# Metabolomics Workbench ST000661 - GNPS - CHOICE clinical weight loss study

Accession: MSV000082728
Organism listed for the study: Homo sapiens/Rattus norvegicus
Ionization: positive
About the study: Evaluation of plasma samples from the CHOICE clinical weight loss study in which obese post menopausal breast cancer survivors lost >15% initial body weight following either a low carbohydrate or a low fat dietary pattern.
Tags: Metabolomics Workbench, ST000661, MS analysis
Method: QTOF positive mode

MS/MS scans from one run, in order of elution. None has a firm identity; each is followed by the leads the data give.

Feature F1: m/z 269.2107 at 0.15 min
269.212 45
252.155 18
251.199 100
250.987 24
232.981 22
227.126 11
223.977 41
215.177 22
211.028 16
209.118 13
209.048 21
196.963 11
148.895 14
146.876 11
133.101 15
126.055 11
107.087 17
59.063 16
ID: Ion formula probably C16H29O3+. This ion alone may not settle the call.

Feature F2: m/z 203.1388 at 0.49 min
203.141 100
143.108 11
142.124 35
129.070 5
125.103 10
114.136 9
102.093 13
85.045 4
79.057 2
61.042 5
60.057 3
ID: Small ions: 142.124 C8H16NO+.

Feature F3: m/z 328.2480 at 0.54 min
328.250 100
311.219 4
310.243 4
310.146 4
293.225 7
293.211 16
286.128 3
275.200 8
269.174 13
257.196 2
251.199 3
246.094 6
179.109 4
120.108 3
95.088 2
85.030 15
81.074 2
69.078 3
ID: Ion formula probably C18H34NO4+.

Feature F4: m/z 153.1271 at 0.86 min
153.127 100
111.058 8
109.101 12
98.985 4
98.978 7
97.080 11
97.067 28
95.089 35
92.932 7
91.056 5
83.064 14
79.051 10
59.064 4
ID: C10H17O+; most likely C10H16O as [M+H]+. No structure assigned.

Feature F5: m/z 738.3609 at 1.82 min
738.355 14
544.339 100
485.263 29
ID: Formula candidates: C44H52NO9+ (76% of fragment height).

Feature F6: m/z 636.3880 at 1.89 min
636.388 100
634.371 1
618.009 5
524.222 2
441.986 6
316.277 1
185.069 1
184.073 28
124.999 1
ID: C31H59NO10P+; most likely C31H58NO10P as [M+H]+. No structure assigned. Likely class: Glycerophospholipids. (p = 0.79).
Peak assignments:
- 636.388 = C31H59NO10P+ (precursor)
- 184.073 = C5H15NO4P+

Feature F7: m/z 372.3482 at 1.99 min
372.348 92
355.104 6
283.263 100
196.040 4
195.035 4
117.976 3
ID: Formula candidates: C22H46NO3+ (60% of fragment height).

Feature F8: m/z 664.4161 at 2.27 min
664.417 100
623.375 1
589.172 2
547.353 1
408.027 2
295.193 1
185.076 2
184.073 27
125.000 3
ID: Ion formula probably C33H63NO10P+.
Peak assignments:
- 664.417 = C33H63NO10P+ (precursor)
- 547.353 = C32H52O5P+
- 184.073 = C5H15NO4P+
- 125.000 = C2H6O4P+

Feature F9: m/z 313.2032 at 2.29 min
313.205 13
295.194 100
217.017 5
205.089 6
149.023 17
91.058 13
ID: Formula candidates: C16H30N2O2P+ (43% of fragment height). Losses from the precursor: H2O to 295.194.

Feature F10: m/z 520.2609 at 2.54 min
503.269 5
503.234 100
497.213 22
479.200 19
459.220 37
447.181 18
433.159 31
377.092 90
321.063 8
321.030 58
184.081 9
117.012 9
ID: Formula candidates: C33H34N3O3+ (60% of fragment height).

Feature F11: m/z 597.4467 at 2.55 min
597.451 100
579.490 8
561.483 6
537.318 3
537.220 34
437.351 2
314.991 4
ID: Ion formula probably C36H62NaO5+. This ion alone may not settle the call.

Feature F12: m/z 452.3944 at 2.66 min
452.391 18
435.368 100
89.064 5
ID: Tentatively CCCCCCCCCCCCCCOCCOCCOCCOCCOCCO or a related isomer (C24H50O6, [M+NH4]+). A better scan would help confirm this. (p = 0.57).
Peak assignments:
- 452.391 = C24H54NO6+ (precursor)
- 435.368 = C24H51O6+ loss of NH3
Candidates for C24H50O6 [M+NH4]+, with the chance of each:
- CCCCCCCCCCCCCCOCCOCCOCCOCCOCCO: 0.57
- other: 0.43

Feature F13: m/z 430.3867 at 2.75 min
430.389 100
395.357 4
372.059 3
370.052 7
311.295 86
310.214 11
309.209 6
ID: Ion formula C25H52NO4+; adduct and structure open. A better scan would help confirm this. (p = 0.90).
Peak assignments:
- 430.389 = C25H52NO4+ (precursor)
- 311.295 = C20H39O2+
Candidates, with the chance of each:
- 2-[2-[2-(methylamino)ethoxy]ethoxy]ethyl octadecanoate, CCCCCCCCCCCCCCCCCC(=O)OCCOCCOCCNC as [M+H]+: 0.06
- bis(2-hydroxyethyl)-methyl-(2-octadecanoyloxyethyl)azanium, CCCCCCCCCCCCCCCCCC(=O)OCC[N+](C)(CCO)CCO as [M]+: 0.04
- other: 0.90

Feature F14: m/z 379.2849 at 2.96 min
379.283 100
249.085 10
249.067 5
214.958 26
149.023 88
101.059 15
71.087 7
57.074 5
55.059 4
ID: Formula candidates: C23H39O4+ (49% of fragment height). Small ions: 71.087 C5H11+.

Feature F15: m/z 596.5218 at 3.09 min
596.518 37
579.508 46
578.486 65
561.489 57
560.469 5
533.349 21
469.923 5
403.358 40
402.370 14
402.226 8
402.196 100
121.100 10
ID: Ion formula probably C36H70NO5+.

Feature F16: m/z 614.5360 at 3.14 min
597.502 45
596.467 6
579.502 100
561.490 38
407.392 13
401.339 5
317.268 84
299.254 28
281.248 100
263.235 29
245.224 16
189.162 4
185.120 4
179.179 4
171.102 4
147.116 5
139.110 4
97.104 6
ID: C36H72NO6+; most likely C36H68O6 as [M+NH4]+. No structure assigned. (p = 0.89).
Peak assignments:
- 579.502 = C36H67O5+ loss of H2O + NH3
- 561.490 = C36H65O4+ loss of 2 H2O + NH3
- 317.268 = C18H37O4+
- 281.248 = C18H33O2+
- 171.102 = C9H15O3+
- 147.116 = C11H15+

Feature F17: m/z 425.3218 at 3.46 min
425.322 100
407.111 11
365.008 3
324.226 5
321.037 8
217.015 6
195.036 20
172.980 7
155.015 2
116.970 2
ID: Ion formula C23H46NaO5+; adduct and structure open. This ion alone may not settle the call.

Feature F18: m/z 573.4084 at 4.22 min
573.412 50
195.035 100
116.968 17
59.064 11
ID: Ion formula probably C33H58NaO6+. This ion alone may not settle the call. Some main peaks are unassigned, so the spectrum may be mixed.

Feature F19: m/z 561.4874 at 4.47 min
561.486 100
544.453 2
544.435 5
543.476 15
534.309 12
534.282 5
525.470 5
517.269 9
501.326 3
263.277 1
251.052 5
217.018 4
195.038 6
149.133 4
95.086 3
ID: Ion formula probably C36H65O4+.

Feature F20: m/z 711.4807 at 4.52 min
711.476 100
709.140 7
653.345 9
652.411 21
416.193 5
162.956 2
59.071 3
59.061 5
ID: Losses from the precursor: C3H9N to 652.411. Small ions: 59.061 C2H7N2+.

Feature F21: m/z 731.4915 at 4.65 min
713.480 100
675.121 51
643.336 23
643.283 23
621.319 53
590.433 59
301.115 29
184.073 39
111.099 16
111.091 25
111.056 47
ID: Small ions: 111.091 C6H11N2+, 111.056 C5H7N2O+.

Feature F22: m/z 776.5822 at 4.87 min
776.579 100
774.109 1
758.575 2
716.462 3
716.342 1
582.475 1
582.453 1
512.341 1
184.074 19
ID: Ion formula probably C42H83NO9P+. A better scan would help confirm this. (p = 0.66).
Peak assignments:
- 776.579 = C42H83NO9P+ (precursor)
- 758.575 = C42H81NO8P+ loss of H2O
- 582.453 = C30H65NO7P+
- 184.074 = C5H15NO4P+

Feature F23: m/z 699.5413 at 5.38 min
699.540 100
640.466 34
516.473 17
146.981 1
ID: C37H77N2NaO6P+; most likely C37H77N2O6P as [M+Na]+. No structure assigned. (p = 0.96).
Peak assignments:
- 699.540 = C37H77N2NaO6P+ (precursor)
- 640.466 = C34H68NNaO6P+ loss of C3H9N
- 516.473 = C32H63NNaO2+

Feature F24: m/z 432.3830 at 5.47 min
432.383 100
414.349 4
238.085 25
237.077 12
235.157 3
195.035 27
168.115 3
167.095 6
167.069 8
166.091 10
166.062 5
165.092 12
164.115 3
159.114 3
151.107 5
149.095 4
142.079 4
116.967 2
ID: Small ions: 165.092 C10H13O2+, 151.107 C5H15N2O3+.

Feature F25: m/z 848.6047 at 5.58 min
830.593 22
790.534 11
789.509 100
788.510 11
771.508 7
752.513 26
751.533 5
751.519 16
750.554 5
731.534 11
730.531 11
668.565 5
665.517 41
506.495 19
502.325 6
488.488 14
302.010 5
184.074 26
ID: Ion formula probably C45H86NO13+. Likely class: Sphingolipids. (p = 0.52).
Peak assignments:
- 790.534 = C41H76NO13+ loss of C4H10
- 752.513 = C38H74NO13+ loss of C7H12
- 751.533 = C43H75O10+ loss of C2H11NO3
- 751.519 = C39H75O13+ loss of C6H11N
- 750.554 = C43H76NO9+ loss of C2H10O4
- 730.531 = C36H76NO13+
- 668.565 = C43H74NO4+
- 665.517 = C36H73O10+
- 506.495 = C33H64NO2+
- 502.325 = C22H48NO11+
- 184.074 = C9H12O4+•
